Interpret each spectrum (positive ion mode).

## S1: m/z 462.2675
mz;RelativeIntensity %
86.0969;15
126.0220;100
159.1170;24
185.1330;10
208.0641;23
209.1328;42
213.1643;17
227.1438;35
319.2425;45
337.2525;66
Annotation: Tentative composition C26H40NO4S+. Confidence 0.64. RT = 247 s.
Peak assignments: 86.0969 = C5H12N+; 126.0220 = C2H8NO3S+; 159.1170 = C12H15+; 185.1330 = C14H17+; 208.0641 = C7H14NO4S+; 209.1328 = C16H17+; 213.1643 = C16H21+; 227.1438 = C16H19O+; 319.2425 = C24H31+; 337.2525 = C24H33O+

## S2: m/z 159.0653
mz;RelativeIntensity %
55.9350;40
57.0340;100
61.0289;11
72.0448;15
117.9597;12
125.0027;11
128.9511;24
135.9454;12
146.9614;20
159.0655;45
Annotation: Tentative composition C7H11O4+. Possibly formed in the source. RT = 256 s

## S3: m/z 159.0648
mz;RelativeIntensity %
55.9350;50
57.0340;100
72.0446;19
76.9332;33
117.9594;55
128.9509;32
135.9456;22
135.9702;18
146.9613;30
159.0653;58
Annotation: Tentative composition C7H11O4+. Possibly formed in the source. RT = 286 s

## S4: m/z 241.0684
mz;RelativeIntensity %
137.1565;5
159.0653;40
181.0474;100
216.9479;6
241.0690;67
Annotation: Likely triacetin, CC(=O)OCC(COC(C)=O)OC(C)=O or a close isomer (C9H14O6, [M+Na]+). Confidence 0.81. RT = 257 s.
Structure candidates for C9H14O6 [M+Na]+, most likely first: triacetin, CC(=O)OCC(COC(C)=O)OC(C)=O (44%); dimethyl 3-acetyloxypentanedioate, COC(=O)CC(CC(=O)OC)OC(C)=O (4%); something else (52%)
Peak assignments: 159.0653 = C7H11O4+; 181.0474 = C7H10NaO4+; 241.0690 = C9H14NaO6+ precursor

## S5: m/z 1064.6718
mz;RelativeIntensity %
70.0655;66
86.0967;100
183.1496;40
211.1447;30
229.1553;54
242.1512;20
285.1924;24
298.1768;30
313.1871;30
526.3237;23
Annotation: Low-mass fragments fit 86.0967 C5H12N+, 70.0655 C4H8N+. Often a marker: 86.0967 (leucine or isoleucine immonium), 70.0655 (proline immonium); isomers are possible. RT = 241 s

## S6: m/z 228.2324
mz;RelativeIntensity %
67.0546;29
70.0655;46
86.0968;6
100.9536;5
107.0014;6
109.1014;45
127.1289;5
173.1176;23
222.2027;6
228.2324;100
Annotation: C14H30NO+; most likely C14H29NO as [M+H]+. No structure assigned. Confidence 0.77. RT = 250 s.
Peak assignments: 67.0546 = C5H7+; 70.0655 = C4H8N+; 86.0968 = C5H12N+; 109.1014 = C8H13+; 228.2324 = C14H30NO+ precursor

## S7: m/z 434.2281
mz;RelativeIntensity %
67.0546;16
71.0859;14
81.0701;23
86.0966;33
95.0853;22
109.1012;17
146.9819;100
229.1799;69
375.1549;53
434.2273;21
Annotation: Probably LPC 10:0, C18H38NO7P, as [M+Na]+. Confidence 0.80. RT = 254 s.
Peak assignments: 67.0546 = C5H7+; 71.0859 = C5H11+; 81.0701 = C6H9+; 86.0966 = C5H12N+; 95.0853 = C7H11+; 109.1012 = C8H13+; 146.9819 = C2H5NaO4P+; 229.1799 = C13H25O3+; 375.1549 = C15H29NaO7P+; 434.2273 = C18H38NNaO7P+ precursor

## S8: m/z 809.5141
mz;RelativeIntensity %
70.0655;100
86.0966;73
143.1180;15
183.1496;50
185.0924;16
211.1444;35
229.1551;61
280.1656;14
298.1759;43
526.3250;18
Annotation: Tentatively CCC(C)C(NC(=O)C(N)CO)C(=O)NC(C(=O)N1CCCC1C(=O)NCC(=O)NC(CC(C)C)C(=O)N1CCCC1C(=O)NC(CC(C)C)C(=O)O)C(C)CC or a related isomer (C39H68N8O10, [M+H]+). Confidence 0.51. RT = 236 s.
Peak assignments: 70.0655 = C4H8N+; 86.0966 = C5H12N+; 143.1180 = C7H15N2O+; 183.1496 = C10H19N2O+; 185.0924 = C8H13N2O3+; 211.1444 = C11H19N2O2+; 229.1551 = C11H21N2O3+; 280.1656 = C14H22N3O3+; 298.1759 = C14H24N3O4+; 526.3250 = C25H44N5O7+

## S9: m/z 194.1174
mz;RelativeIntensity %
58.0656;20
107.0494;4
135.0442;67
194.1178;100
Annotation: [M]+ of C11H16NO2; best candidate, uncertain: (4-carboxyphenyl)methyl-trimethylazanium, C[N+](C)(C)Cc1ccc(C(=O)O)cc1. Confidence 0.58. RT = 295 s.
Structure candidates for C11H16NO2 [M]+, most likely first: (4-carboxyphenyl)methyl-trimethylazanium, C[N+](C)(C)Cc1ccc(C(=O)O)cc1 (58%); (3-carboxyphenyl)methyl-trimethylazanium, C[N+](C)(C)Cc1cccc(C(=O)O)c1 (6%); something else (36%)
Peak assignments: 58.0656 = C3H8N+; 107.0494 = C7H7O+; 135.0442 = C8H7O2+; 194.1178 = C11H16NO2+ precursor

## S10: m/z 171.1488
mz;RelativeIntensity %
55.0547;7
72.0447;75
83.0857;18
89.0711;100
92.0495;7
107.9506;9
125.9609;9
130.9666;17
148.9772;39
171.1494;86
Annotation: [M+H]+ of C9H18N2O; best candidate, uncertain: 3-Cyclohexyl-1,1-dimethylurea, CN(C)C(=O)NC1CCCCC1. Confidence 0.57. RT = 310 s.
Structure candidates for C9H18N2O [M+H]+, most likely first: 3-Cyclohexyl-1,1-dimethylurea, CN(C)C(=O)NC1CCCCC1 (57%); something else (43%)
Peak assignments: 55.0547 = C4H7+; 72.0447 = C3H6NO+; 83.0857 = C6H11+; 89.0711 = C3H9N2O+; 92.0495 = C6H6N+; 171.1494 = C9H19N2O+ precursor

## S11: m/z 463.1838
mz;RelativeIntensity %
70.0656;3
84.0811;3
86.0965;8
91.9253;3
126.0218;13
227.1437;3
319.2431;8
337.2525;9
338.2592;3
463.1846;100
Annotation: [M+Na]+ of C24H28N2O6; best candidate, uncertain: Diferuloyl putrescine, COc1cc(C=CC(=O)NCCCCNC(=O)C=Cc2ccc(O)c(OC)c2)ccc1O. This scan alone may not settle the call. Confidence 0.61. RT = 244 s.
Structure candidates for C24H28N2O6 [M+Na]+, most likely first: Diferuloyl putrescine, COc1cc(C=CC(=O)NCCCCNC(=O)C=Cc2ccc(O)c(OC)c2)ccc1O (61%); COc1ccc(C=CC(=O)NCCCCNC(=O)C=Cc2ccc(OC)c(O)c2)cc1O (4%); something else (35%)
Peak assignments: 70.0656 = C4H8N+; 84.0811 = C5H10N+; 86.0965 = C5H12N+; 227.1437 = C16H19O+; 463.1846 = C24H28N2NaO6+ precursor

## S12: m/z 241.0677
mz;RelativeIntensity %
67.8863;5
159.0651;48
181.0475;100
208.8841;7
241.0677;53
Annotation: [M+Na]+ of C9H14O6, probably triacetin, CC(=O)OCC(COC(C)=O)OC(C)=O. Confidence 0.89. RT = 287 s.
Structure candidates for C9H14O6 [M+Na]+, most likely first: triacetin, CC(=O)OCC(COC(C)=O)OC(C)=O (89%); something else (11%)
Peak assignments: 159.0651 = C7H11O4+; 181.0475 = C7H10NaO4+; 241.0677 = C9H14NaO6+ precursor

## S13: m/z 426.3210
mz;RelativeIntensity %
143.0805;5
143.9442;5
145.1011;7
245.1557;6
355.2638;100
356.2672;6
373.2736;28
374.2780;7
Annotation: [M+NH4]+ of C24H40O5; best candidate, uncertain: cholic acid, CC(CCC(=O)O)C1CCC2C3C(O)CC4CC(O)CCC4(C)C3CC(O)C12C. Confidence 0.62. RT = 292 s.
Structure candidates for C24H40O5 [M+NH4]+, most likely first: cholic acid, CC(CCC(=O)O)C1CCC2C3C(O)CC4CC(O)CCC4(C)C3CC(O)C12C (62%); avicholic acid, CC(CCC(=O)O)C1C(O)CC2C3C(O)CC4CC(O)CCC4(C)C3CCC21C (4%); something else (34%)
Peak assignments: 145.1011 = C11H13+; 355.2638 = C24H35O2+; 373.2736 = C24H37O3+

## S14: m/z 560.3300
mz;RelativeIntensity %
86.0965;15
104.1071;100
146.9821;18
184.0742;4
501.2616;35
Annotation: Probably LPC 18:1;O, C26H52NO8P, as [M+Na]+. Confidence 0.88. RT = 302 s.
Peak assignments: 86.0965 = C5H12N+; 104.1071 = C5H14NO+; 146.9821 = C2H5NaO4P+; 501.2616 = C23H43NaO8P+

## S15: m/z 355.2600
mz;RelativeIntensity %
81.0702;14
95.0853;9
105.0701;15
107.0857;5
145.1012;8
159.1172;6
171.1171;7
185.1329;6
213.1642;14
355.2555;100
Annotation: Low-mass fragments fit 159.1172 C12H15+, 145.1012 C11H13+, 107.0857 C8H11+, 105.0701 C8H9+, 95.0853 C7H11+, 81.0702 C6H9+. Candidate ion formulas, none certain: C19H35N2O4+ (score 0.30, explains 89%). RT = 256 s

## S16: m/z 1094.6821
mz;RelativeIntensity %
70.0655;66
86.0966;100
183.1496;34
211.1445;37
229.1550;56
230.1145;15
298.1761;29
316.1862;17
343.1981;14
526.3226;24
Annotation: Low-mass fragments fit 86.0966 C5H12N+, 70.0655 C4H8N+. Often a marker: 86.0966 (leucine or isoleucine immonium), 70.0655 (proline immonium); isomers are possible. RT = 240 s

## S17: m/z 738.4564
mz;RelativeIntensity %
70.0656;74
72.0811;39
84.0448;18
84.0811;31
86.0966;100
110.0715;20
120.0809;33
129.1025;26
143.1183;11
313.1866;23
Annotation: Low-mass fragments fit 143.1183 C7H15N2O+, 129.1025 C6H13N2O+, 120.0809 C8H10N+, 110.0715 C5H8N3+, 86.0966 C5H12N+, 84.0811 C5H10N+, 84.0448 C4H6NO+, 72.0811 C4H10N+, 70.0656 C4H8N+. Often a marker: 120.0809 (phenylalanine immonium), 110.0715 (histidine immonium), 86.0966 (leucine or isoleucine immonium); isomers are possible. RT = 244 s

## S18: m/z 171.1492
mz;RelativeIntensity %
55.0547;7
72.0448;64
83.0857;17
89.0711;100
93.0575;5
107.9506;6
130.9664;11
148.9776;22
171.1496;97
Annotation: [M+H]+ of C9H18N2O; best candidate, uncertain: 3-Cyclohexyl-1,1-dimethylurea, CN(C)C(=O)NC1CCCCC1. Confidence 0.58. RT = 248 s.
Structure candidates for C9H18N2O [M+H]+, most likely first: 3-Cyclohexyl-1,1-dimethylurea, CN(C)C(=O)NC1CCCCC1 (58%); something else (42%)
Peak assignments: 55.0547 = C4H7+; 72.0448 = C3H6NO+; 83.0857 = C6H11+; 89.0711 = C3H9N2O+; 171.1496 = C9H19N2O+ precursor

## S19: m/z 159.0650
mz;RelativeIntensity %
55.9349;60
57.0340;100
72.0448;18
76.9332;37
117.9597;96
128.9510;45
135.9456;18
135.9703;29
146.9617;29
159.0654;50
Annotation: C7H11O4+; most likely C7H10O4 as [M+H]+. No structure assigned. RT = 318 s

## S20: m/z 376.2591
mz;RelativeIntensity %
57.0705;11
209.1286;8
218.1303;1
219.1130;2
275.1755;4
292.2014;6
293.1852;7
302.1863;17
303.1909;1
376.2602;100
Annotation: [M+H]+ of C21H33N3O3, probably CC(C)(C)C(=O)Nc1cc(NC(=O)C(C)(C)C)cc(NC(=O)C(C)(C)C)c1. Confidence 0.75. RT = 312 s.
Structure candidates for C21H33N3O3 [M+H]+, most likely first: CC(C)(C)C(=O)Nc1cc(NC(=O)C(C)(C)C)cc(NC(=O)C(C)(C)C)c1 (75%); something else (25%)
Peak assignments: 57.0705 = C4H9+ (*C(C)(C)C); 209.1286 = C11H17N2O2+; 219.1130 = C12H15N2O2+; 275.1755 = C16H23N2O2+ (*c1cc(NC(=O)C(C)(C)C)cc(NC(=O)C(C)(C)C)c1); 292.2014 = C16H26N3O2+ (*Nc1cc(NC(=O)C(C)(C)C)cc(NC(=O)C(C)(C)C)c1); 293.1852 = C16H25N2O3+; 302.1863 = C17H24N3O2+; 376.2602 = C21H34N3O3+ precursor

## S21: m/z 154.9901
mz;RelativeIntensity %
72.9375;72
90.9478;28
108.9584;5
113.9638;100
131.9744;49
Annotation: Likely inorganic or metal-containing ion. Confidence 0.80. RT = 301 s

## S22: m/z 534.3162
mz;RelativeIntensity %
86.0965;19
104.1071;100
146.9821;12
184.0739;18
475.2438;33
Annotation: A weak lead: LPC 16:0;O, C24H50NO8P, [M+Na]+. Confidence 0.97. RT = 300 s.
Peak assignments: 86.0965 = C5H12N+; 104.1071 = C5H14NO+; 146.9821 = C2H5NaO4P+; 475.2438 = C21H41NaO8P+

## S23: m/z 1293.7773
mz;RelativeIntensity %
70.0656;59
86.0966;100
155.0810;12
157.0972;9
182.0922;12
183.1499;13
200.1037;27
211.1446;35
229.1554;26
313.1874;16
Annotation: Low-mass fragments fit 157.0972 C7H13N2O2+, 86.0966 C5H12N+, 70.0656 C4H8N+. Often a marker: 86.0966 (leucine or isoleucine immonium), 70.0656 (proline immonium); isomers are possible. RT = 243 s

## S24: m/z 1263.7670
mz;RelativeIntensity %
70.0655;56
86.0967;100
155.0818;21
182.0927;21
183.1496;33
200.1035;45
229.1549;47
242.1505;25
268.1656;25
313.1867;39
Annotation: Low-mass fragments fit 155.0818 C7H11N2O2+, 86.0967 C5H12N+, 70.0655 C4H8N+. Often a marker: 86.0967 (leucine or isoleucine immonium), 70.0655 (proline immonium); isomers are possible. RT = 243 s

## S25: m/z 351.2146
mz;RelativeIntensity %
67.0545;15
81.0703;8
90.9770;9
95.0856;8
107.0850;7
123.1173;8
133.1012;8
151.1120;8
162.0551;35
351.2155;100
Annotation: Tentative composition C18H32NaO5+. The call may need more than this one scan. Confidence 0.52. RT = 248 s.
Peak assignments: 67.0545 = C5H7+; 81.0703 = C6H9+; 95.0856 = C7H11+; 107.0850 = C8H11+; 123.1173 = C9H15+; 133.1012 = C10H13+; 151.1120 = C10H15O+; 351.2155 = C18H32NaO5+ precursor

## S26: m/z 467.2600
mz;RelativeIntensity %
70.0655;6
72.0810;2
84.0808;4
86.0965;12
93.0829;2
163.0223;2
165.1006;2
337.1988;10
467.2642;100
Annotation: Low-mass fragments fit 86.0965 C5H12N+, 84.0808 C5H10N+, 72.0810 C4H10N+, 70.0655 C4H8N+. Often a marker: 86.0965 (leucine or isoleucine immonium), 84.0808 (lysine or pipecolate immonium), 70.0655 (proline immonium); isomers are possible. RT = 245 s

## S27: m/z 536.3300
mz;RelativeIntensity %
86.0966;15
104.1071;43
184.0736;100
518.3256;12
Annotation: Low-mass fragments fit 104.1071 C5H14NO+, 86.0966 C5H12N+. Often a marker: 104.1071 (choline); isomers are possible. RT = 295 s

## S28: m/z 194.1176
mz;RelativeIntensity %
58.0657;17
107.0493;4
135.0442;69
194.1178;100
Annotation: [M]+ of C11H16NO2; best candidate, uncertain: (4-carboxyphenyl)methyl-trimethylazanium, C[N+](C)(C)Cc1ccc(C(=O)O)cc1. Confidence 0.58. RT = 264 s.
Structure candidates for C11H16NO2 [M]+, most likely first: (4-carboxyphenyl)methyl-trimethylazanium, C[N+](C)(C)Cc1ccc(C(=O)O)cc1 (58%); (3-carboxyphenyl)methyl-trimethylazanium, C[N+](C)(C)Cc1cccc(C(=O)O)c1 (6%); something else (36%)
Peak assignments: 58.0657 = C3H8N+; 107.0493 = C7H7O+; 135.0442 = C8H7O2+; 194.1178 = C11H16NO2+ precursor

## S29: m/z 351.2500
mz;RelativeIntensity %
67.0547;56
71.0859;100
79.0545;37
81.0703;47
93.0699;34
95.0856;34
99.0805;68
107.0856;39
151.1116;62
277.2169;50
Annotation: Tentative composition C21H35O4+. Confidence 0.80. RT = 292 s.
Peak assignments: 67.0547 = C5H7+; 71.0859 = C5H11+; 79.0545 = C6H7+; 81.0703 = C6H9+; 93.0699 = C7H9+; 95.0856 = C7H11+; 99.0805 = C6H11O+; 107.0856 = C8H11+; 151.1116 = C10H15O+; 277.2169 = C18H29O2+

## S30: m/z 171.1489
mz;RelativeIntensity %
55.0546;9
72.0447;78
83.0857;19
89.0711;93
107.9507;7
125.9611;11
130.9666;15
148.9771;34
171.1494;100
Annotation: Tentatively 3-Cyclohexyl-1,1-dimethylurea, CN(C)C(=O)NC1CCCCC1 or a related isomer (C9H18N2O, [M+H]+). Confidence 0.64. RT = 279 s.
Structure candidates for C9H18N2O [M+H]+, most likely first: 3-Cyclohexyl-1,1-dimethylurea, CN(C)C(=O)NC1CCCCC1 (35%); something else (65%)
Peak assignments: 55.0546 = C4H7+; 72.0447 = C3H6NO+; 83.0857 = C6H11+; 89.0711 = C3H9N2O+; 171.1494 = C9H19N2O+ precursor

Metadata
Sample origin: Mus musculus
Instrument: Q Exactive
Extract: methanol-water (1:1)
Method: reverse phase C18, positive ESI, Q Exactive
Data set: ABX 3D Mouse Plates 1-16
Repository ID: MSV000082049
